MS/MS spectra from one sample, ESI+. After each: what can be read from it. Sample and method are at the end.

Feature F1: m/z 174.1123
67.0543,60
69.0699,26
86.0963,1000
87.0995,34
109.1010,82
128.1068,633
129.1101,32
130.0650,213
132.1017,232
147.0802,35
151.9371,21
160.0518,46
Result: Tentatively N-acetyl-l-leucine, CC(=O)NC(CC(C)C)C(=O)O or a related isomer (C8H15NO3, [M+H]+). Likely class: Carboxylic acids and derivatives. Confidence 0.63. RT 2.2 min.
Chance of each structure for C8H15NO3 [M+H]+: N-acetyl-l-leucine, CC(=O)NC(CC(C)C)C(=O)O: 63%; N-Acetyl-allo-isoleucine, CCC(C)C(NC(C)=O)C(=O)O: 6%; N-acetyl-d-norleucine, CCCCC(NC(C)=O)C(=O)O: 6%; something else: 25%

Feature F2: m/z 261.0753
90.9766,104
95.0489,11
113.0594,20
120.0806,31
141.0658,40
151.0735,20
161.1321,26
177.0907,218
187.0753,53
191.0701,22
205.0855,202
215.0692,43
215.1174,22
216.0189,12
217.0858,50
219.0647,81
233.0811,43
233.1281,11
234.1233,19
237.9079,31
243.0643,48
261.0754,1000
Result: Precursor loses H2O to 243.0643, C2H2O to 219.0647, CO2 to 217.0858, C2H2O3 to 187.0753. Fragments with one fitting formula: 141.0658 C6H9N2O2+, 113.0594 C6H9O2+. RT 2.2 min.

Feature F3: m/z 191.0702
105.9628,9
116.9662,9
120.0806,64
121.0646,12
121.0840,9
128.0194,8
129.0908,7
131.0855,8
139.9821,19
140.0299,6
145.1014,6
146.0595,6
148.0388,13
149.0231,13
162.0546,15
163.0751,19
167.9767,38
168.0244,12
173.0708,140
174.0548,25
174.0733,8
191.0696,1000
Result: Precursor loses CO to 163.0751. Fragments with one fitting formula: 131.0855 C10H11+, 121.0646 C8H9O+. RT 2.3 min.

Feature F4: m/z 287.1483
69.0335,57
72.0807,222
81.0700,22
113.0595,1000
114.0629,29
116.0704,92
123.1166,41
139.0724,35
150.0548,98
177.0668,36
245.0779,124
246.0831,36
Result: Assigned ions: 113.0595 C6H9O2+, 69.0335 C4H5O+. [M+H]+ of C14H22O6; best candidate, uncertain: C=C(C)C(=O)OCCOCCOCCOC(=O)C(=C)C. Confidence 0.62. RT 2.3 min.
Chance of each structure for C14H22O6 [M+H]+: C=C(C)C(=O)OCCOCCOCCOC(=O)C(=C)C: 62%; something else: 38%

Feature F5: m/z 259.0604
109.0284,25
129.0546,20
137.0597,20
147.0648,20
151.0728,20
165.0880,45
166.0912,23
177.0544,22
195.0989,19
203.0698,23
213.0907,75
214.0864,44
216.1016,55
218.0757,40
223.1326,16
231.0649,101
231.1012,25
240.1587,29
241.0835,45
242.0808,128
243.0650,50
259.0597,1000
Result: Ion formula C14H11O5+; adduct and structure open. This scan alone may not settle the call. RT 2.3 min.

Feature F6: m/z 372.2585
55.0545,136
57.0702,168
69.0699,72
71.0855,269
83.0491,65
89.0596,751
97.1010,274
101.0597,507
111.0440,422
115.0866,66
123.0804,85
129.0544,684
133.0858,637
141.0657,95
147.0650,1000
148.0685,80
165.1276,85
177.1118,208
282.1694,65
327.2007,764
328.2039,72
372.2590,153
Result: Best ion formula, uncertain: C16H38NO8+. Likely class: Organooxygen compounds. This scan alone may not settle the call. Confidence 0.70. RT 2.4 min.
Chance of each structure for C16H34O8 [M+NH4]+: CCOCCOCCOCCOCCOCCOCCOCCO: 30%; something else: 70%

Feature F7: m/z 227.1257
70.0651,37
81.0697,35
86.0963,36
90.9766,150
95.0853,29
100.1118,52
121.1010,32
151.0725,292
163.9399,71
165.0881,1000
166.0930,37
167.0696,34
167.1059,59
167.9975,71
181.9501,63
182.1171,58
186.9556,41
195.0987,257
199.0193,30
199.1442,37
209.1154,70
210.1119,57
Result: Precursor loses CH4O to 195.0987. RT 2.4 min.

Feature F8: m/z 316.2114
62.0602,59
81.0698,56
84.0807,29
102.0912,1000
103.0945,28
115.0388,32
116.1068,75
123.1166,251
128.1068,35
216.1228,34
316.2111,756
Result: Tentatively COC(=O)CCC(=O)OCCN1C(C)(C)CC(O)CC1(C)C or a related isomer (C16H29NO5, [M+H]+). Likely class: Fatty Acyls. Confidence 0.52. RT 2.4 min.
Chance of each structure for C16H29NO5 [M+H]+: COC(=O)CCC(=O)OCCN1C(C)(C)CC(O)CC1(C)C: 21%; C=C(CC(=O)OC)OOCCN1C(C)(C)CC(O)CC1(C)C: 6%; COC(=O)CCC(=O)OCCN1C(C)(C)CCC(O)C1(C)C: 5%; COC(=O)CCC(=O)OC1CC(C)(C)N(CCO)C(C)(C)C1 (in silico): 3%; something else: 65%

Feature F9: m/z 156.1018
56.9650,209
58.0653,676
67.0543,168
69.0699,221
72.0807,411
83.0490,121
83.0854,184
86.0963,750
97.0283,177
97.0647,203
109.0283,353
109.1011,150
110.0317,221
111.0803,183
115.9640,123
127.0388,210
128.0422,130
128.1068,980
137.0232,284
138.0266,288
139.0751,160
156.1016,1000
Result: Tentatively Bemegride, CCC1(C)CC(=O)NC(=O)C1 or a related isomer (C8H13NO2, [M+H]+). Confidence 0.54. RT 2.4 min.
Chance of each structure for C8H13NO2 [M+H]+: Bemegride, CCC1(C)CC(=O)NC(=O)C1: 34%; 3,3-diethylpyrrolidine-2,5-dione, CCC1(CC)CC(=O)NC1=O: 5%; something else: 61%

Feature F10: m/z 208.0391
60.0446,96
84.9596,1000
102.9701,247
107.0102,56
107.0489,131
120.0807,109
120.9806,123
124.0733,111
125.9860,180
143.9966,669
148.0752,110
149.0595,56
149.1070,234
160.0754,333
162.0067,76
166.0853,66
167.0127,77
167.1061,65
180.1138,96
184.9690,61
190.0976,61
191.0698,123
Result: Probably not a sample metabolite as such: calcium adduct ion, CaC7H10N3O2+. This scan alone may not settle the call. Confidence 0.79. RT 2.5 min.

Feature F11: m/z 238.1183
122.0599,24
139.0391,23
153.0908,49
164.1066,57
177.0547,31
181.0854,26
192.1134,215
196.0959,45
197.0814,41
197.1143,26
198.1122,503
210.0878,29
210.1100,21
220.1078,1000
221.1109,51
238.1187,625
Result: Best ion formula, uncertain: C11H16N3O3+. This scan alone may not settle the call. Confidence 0.75. RT 2.5 min.

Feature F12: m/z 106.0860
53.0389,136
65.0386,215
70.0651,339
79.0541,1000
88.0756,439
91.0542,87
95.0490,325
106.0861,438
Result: Ion formula C4H12NO2+; adduct and structure open. RT 2.5 min.

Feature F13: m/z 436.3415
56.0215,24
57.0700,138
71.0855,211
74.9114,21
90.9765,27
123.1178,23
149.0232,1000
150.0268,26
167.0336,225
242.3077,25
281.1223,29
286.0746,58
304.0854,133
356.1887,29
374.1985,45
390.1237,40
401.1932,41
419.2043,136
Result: C26H46NO4+; most likely C26H42O4 as [M+NH4]+. No structure assigned. Likely class: Benzene and substituted derivatives. This scan alone may not settle the call. Confidence 0.90. RT 2.5 min.

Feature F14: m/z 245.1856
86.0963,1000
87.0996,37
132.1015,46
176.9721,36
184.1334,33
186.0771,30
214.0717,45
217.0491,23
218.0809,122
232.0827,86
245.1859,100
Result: Fragments: 132.1015 C6H14NO2+, 86.0963 C5H12N+. Tentatively Leucylleucine, CC(C)CC(N)C(=O)NC(CC(C)C)C(=O)O or a related isomer (C12H24N2O3, [M+H]+). Likely class: Carboxylic acids and derivatives. Confidence 0.65. RT 2.5 min.
Chance of each structure for C12H24N2O3 [M+H]+: Leucylleucine, CC(C)CC(N)C(=O)NC(CC(C)C)C(=O)O: 26%; H-Leu-Ile-OH, CCC(C)C(NC(=O)C(N)CC(C)C)C(=O)O: 7%; H-Ile-Leu-OH, CCC(C)C(N)C(=O)NC(CC(C)C)C(=O)O: 4%; something else: 63%

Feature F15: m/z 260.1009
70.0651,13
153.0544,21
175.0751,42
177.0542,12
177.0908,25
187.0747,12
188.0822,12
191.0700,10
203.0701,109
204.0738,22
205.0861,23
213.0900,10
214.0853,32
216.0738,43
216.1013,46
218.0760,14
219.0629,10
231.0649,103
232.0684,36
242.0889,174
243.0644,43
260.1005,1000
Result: Probably not a sample metabolite as such: calcium adduct ion, CaC7H21N2O4Na+. Confidence 0.57. RT 2.5 min.

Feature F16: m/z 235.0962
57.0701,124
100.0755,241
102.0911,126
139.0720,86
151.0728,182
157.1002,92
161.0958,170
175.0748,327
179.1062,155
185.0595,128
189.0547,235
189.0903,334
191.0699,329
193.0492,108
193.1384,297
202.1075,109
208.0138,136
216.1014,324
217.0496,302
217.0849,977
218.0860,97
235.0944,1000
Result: Precursor loses H2O to 217.0849, CH2O2 to 189.0903, C2H6O to 189.0547, C2H4O2 to 175.0748. Fragments with one fitting formula: 102.0911 C5H12NO+, 100.0755 C5H10NO+, 57.0701 C4H9+. RT 2.5 min.

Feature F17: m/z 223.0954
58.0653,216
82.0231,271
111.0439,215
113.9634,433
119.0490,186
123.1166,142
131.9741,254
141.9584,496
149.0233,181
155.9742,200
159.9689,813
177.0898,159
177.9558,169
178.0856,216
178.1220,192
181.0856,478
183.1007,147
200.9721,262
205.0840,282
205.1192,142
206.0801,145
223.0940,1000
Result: Precursor loses H2O to 205.0840, C2H2O to 181.0856, CH2O2 to 177.0898. Fragments with one fitting formula: 123.1166 C9H15+, 111.0439 C6H7O2+, 58.0653 C3H8N+. RT 2.5 min.

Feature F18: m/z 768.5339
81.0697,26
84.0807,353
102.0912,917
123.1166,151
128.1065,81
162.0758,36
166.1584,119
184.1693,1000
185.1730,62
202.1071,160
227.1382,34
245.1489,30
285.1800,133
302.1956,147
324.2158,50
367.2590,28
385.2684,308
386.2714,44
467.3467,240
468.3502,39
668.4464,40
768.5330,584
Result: Fragments with one fitting formula: 166.1584 C11H20N+, 128.1065 C7H14NO+, 123.1166 C9H15+, 102.0912 C5H12NO+, 84.0807 C5H10N+. RT 2.6 min.

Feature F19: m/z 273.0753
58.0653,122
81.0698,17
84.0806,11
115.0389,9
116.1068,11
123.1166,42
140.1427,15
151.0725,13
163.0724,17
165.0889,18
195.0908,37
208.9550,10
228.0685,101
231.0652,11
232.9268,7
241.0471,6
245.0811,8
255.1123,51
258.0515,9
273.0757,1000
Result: Best ion formula, uncertain: C15H13O5+. This scan alone may not settle the call. RT 2.6 min.

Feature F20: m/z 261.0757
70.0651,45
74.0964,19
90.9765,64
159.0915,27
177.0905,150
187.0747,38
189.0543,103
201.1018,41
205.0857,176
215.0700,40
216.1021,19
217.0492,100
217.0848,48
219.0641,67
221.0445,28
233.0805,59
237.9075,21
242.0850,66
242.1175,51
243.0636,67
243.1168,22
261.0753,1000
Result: Precursor loses CO to 233.0805, C2H2O to 219.0641, CO2 to 217.0848, CH2O2 to 215.0700. Fragments with one fitting formula: 74.0964 C4H12N+, 70.0651 C4H8N+. RT 2.6 min.

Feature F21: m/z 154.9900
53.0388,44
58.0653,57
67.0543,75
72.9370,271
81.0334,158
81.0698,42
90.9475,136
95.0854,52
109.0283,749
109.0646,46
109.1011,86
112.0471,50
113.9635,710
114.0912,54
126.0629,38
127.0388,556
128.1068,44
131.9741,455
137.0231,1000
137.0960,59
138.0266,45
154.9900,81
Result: Probably not a sample metabolite as such: iron adduct ion, FeC4H7N2O+. Confidence 0.93. RT 2.6 min.

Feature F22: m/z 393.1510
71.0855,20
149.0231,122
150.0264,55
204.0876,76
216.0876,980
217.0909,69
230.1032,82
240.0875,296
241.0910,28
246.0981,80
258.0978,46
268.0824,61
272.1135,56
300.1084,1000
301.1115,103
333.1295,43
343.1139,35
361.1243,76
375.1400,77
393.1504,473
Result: Main product ions: 300.1084 C14H14N5O3+, 246.0981 C11H12N5O2+, 240.0875 C12H10N5O+, 230.1032 C11H12N5O+, 216.0876 C10H10N5O+, 149.0231 C8H5O3+. [M+H]+ of C16H20N6O6; best candidate, uncertain: COC(=O)NC(C(=O)OC)C(O)Cc1c(C)nc2n(C)c3nc[nH]c3c(=O)n12. Likely class: Carboxylic acids and derivatives. Confidence 0.67. RT 2.6 min.
Chance of each structure for C16H20N6O6 [M+H]+: COC(=O)NC(C(=O)OC)C(O)Cc1c(C)nc2n(C)c3nc[nH]c3c(=O)n12: 67%; COC(=O)NC(CC(O)c1c(C)nc2n(C)c3nc[nH]c3c(=O)n12)C(=O)OC (in silico): 3%; something else: 30%

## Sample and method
Species: Alternaria
Mass spectrometer: Q Exactive
Preparation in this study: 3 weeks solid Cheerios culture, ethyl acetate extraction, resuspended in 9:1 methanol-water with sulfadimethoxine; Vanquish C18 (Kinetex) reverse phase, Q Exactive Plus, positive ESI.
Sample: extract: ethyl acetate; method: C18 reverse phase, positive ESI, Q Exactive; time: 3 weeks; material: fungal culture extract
Data set: Chemical and Genetic Fungal Diversity
Tags: LCMS, ALTERNARIA
